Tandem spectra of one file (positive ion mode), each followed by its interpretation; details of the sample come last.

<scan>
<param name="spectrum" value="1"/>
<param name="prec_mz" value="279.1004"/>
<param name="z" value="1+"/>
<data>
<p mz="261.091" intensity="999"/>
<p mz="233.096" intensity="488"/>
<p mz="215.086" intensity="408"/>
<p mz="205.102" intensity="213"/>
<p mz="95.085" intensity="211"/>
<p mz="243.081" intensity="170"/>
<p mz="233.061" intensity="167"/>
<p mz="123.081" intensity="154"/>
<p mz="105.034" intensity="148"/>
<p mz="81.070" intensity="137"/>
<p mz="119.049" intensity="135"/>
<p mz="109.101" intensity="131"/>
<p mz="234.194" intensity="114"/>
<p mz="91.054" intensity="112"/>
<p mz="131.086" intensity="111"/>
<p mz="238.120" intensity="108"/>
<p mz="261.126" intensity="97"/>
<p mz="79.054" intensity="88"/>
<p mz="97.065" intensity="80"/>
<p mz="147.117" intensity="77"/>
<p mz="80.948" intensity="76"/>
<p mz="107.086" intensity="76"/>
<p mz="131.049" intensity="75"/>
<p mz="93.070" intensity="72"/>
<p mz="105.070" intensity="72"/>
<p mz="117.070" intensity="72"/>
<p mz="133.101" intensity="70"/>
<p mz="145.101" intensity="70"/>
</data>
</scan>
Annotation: Precursor loses H2O to 261.091, 2 H2O to 243.081, CH2O2 to 233.096, CH2O2 + H2O to 215.086. Likely formula C18H14O3 ([M+H]+, ion C18H15O3+). Confidence 0.82. tR 4.4 min.

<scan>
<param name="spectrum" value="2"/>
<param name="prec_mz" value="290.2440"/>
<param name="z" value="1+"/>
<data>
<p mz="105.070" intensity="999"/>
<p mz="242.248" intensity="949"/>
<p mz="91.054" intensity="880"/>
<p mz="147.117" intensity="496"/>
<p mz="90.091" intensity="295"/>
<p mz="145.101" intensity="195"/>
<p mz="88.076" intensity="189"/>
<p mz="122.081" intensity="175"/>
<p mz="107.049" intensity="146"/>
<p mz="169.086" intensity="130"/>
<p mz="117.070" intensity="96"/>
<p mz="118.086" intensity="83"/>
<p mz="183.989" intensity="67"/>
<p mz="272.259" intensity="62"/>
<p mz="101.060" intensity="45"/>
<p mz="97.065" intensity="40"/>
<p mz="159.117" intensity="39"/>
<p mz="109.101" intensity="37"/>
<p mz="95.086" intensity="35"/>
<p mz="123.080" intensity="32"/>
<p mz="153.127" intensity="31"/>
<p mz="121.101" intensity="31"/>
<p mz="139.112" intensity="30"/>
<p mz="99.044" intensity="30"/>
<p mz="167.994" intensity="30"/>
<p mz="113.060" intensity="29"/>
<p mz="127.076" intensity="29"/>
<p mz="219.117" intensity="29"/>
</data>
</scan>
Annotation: Fragments with one fitting formula: 122.081 C4H12NO3+, 118.086 C5H12NO2+, 90.091 C4H12NO+, 88.076 C4H10NO+. tR 4.4 min.

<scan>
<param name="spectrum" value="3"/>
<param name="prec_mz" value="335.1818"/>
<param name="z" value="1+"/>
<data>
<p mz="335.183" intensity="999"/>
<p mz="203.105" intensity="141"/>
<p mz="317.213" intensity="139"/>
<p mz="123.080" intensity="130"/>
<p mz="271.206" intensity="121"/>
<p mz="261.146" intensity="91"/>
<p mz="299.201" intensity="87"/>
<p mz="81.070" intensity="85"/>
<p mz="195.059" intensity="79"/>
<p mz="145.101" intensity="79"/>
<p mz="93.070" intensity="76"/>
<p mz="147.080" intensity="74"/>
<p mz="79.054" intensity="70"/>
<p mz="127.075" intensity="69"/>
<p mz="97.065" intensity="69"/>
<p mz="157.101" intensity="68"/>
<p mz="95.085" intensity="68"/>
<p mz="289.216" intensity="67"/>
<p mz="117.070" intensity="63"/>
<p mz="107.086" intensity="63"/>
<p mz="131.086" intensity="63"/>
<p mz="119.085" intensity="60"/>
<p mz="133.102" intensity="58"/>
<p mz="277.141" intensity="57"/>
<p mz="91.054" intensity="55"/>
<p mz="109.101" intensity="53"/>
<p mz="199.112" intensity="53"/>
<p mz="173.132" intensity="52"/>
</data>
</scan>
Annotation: Best ion formula, uncertain: C17H28NaO5+. The call may need more than this one scan. Confidence 0.59. tR 4.4 min.

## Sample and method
Source: Marinobacter
MS platform: Q Exactive
Study design: Small molecules were examined in the inhibitory zone of Marinobacter cultures. Cultures appear to be grown with and without 3 mM iron, with A and B series replicates, and compared by LC-MS/MS.
Preparation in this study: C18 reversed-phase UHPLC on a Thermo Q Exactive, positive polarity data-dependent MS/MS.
Dataset: Bacterial inhibitory zone exp 20190118
